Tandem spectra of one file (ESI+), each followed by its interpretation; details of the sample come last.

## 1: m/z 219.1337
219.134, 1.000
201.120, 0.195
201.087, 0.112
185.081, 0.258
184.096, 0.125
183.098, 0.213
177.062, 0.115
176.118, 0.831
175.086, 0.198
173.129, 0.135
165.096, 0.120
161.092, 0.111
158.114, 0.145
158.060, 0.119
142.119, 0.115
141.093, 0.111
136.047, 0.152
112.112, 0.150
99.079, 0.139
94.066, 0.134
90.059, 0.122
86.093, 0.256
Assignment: Mass differences fit H2O + NH3 to 184.096, CH2O2 to 173.129. Small ions: 112.112 C7H14N+. Retention time: 0.8 min.

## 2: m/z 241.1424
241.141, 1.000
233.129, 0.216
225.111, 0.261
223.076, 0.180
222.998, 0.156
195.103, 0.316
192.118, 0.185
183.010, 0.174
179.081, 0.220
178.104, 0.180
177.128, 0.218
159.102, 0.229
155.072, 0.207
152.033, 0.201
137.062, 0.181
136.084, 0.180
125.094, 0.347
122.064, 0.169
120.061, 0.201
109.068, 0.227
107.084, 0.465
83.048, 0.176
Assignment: Not annotated. Retention time: 2.1 min.

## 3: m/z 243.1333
243.133, 1.000 = C11H19N2O4+ precursor
227.126, 0.112
225.149, 0.116
225.120, 0.082
225.081, 0.072
224.134, 0.117
207.139, 0.262
207.100, 0.085
198.131, 0.098
197.128, 0.788 = C10H17N2O2+ (loss of CH2O2)
197.081, 0.084 = C10H13O4+ (loss of CH6N2)
163.073, 0.068
153.089, 0.073
151.109, 0.069 = C5H15N2O3+ (loss of C6H4O)
139.112, 0.139 = C9H15O+
139.077, 0.087
132.103, 0.178
129.063, 0.069
123.080, 0.104 = C8H11O+
115.073, 0.068
99.065, 0.069
86.096, 0.159 = C5H12N+
Assignment: C11H19N2O4+; most likely C11H18N2O4 as [M+H]+. No structure assigned. Retention time: 2.2 min.
Chance of each structure for C11H18N2O4 [M+H]+: Pyroglutamylleucine, CC(C)CC(NC(=O)C1CCC(=O)N1)C(=O)O (38%) | PyroglutamylIsoleucine, CCC(C)C(NC(=O)C1CCC(=O)N1)C(=O)O (11%) | 2-[(5-oxopyrrolidine-2-carbonyl)amino]hexanoic acid, CCCCC(NC(=O)C1CCC(=O)N1)C(=O)O (5%) | not listed (46%)

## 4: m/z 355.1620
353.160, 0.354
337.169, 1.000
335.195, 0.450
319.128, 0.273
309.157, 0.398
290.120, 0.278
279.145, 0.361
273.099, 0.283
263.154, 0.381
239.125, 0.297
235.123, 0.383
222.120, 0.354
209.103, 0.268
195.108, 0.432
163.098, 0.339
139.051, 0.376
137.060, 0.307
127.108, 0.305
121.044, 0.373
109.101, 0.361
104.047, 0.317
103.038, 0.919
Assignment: Mass differences fit CH2O2 to 309.157, C6H10O4 to 209.103. Small ions: 109.101 C8H13+, 103.038 C4H7O3+. Retention time: 2.4 min.

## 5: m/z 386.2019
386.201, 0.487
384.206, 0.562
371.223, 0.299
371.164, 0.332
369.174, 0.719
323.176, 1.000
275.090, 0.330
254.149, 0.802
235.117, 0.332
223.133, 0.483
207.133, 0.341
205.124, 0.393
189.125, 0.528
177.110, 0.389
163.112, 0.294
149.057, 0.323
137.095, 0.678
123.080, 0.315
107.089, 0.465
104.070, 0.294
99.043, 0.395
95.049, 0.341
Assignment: Mass differences fit NH3 to 369.174. Small ions: 104.070 C4H10NO2+. Retention time: 2.6 min.

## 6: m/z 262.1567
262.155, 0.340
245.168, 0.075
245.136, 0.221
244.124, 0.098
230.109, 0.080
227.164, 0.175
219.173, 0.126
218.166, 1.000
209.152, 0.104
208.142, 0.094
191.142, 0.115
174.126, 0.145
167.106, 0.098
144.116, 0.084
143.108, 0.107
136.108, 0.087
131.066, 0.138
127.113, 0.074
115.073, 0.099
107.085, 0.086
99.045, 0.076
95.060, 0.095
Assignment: Mass differences fit CO2 to 218.166. Small ions: 143.108 C8H15O2+, 107.085 C8H11+, 99.045 C5H7O2+. Retention time: 2.9 min.

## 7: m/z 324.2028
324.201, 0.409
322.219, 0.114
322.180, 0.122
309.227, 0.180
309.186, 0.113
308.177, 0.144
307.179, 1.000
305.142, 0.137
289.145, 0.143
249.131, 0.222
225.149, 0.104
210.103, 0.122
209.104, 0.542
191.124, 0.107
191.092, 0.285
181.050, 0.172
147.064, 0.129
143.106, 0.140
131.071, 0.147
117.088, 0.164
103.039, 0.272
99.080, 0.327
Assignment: Small ions: 103.039 C4H7O3+. Retention time: 3.3 min.

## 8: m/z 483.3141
483.311, 0.507 = C23H47O10+ precursor
481.269, 0.338
467.299, 0.124
449.292, 0.115
449.251, 0.178
347.223, 0.122
309.190, 0.178 = C14H29O7+
291.186, 0.115
267.157, 0.153
267.120, 0.115
265.138, 0.120
233.176, 0.345 = C12H25O4+
233.134, 0.195 = C18H17+
175.133, 0.584 = C9H19O3+
175.098, 0.271
167.106, 0.118 = C10H15O2+
157.124, 0.122
133.086, 0.154 = C6H13O3+
117.090, 1.000 = C6H13O2+
117.055, 0.972 = C5H9O3+
101.094, 0.130
99.079, 0.154
Assignment: C23H47O10+; most likely C23H46O10 as [M+H]+. No structure assigned. A better scan would help confirm this. Retention time: 4.4 min.
Chance of each structure for C23H46O10 [M+H]+: CC(O)COC(C)COC(C)COC(C)COC(C)COC(C)COC(C)COCC(=O)O (in silico) (6%) | CC(CO)OCC(C)OCC(C)OCC(C)OCC(C)OCC(C)OCC(C)OCC(=O)O (in silico) (4%) | not listed (90%)

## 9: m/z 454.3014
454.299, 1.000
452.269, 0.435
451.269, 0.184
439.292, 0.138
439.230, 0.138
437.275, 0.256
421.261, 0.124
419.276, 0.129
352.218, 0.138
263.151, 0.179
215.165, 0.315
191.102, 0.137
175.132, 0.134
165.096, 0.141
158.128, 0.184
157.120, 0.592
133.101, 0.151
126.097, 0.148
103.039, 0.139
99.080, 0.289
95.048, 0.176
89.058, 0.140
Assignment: Composition C21H44NO9+; not identified further. A better scan would help confirm this. Retention time: 4.6 min.

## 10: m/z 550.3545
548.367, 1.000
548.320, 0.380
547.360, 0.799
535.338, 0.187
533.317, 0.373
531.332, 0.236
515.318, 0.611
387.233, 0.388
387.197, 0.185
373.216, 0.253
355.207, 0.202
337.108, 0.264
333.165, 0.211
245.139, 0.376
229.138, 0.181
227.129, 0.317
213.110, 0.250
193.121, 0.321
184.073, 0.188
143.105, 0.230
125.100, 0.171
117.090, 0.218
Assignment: Mass differences fit H2O + NH3 to 515.318. Retention time: 5.1 min.

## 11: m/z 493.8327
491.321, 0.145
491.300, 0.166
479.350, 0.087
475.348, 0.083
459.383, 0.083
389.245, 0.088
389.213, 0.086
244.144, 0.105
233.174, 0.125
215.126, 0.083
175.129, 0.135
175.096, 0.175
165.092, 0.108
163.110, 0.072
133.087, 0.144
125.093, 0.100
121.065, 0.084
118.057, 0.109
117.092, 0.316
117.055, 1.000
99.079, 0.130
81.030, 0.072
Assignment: Small ions: 165.092 C10H13O2+, 117.092 C6H13O2+, 117.055 C5H9O3+. Retention time: 6.6 min.

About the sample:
Study organism: Homo sapiens
MS platform: maXis
Study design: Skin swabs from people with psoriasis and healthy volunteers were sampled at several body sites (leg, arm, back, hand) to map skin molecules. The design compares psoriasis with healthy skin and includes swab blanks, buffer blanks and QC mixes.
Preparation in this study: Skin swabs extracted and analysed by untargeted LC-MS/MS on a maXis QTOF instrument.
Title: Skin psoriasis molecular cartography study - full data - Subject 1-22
Keywords: Skin, Psoriasis
Accession: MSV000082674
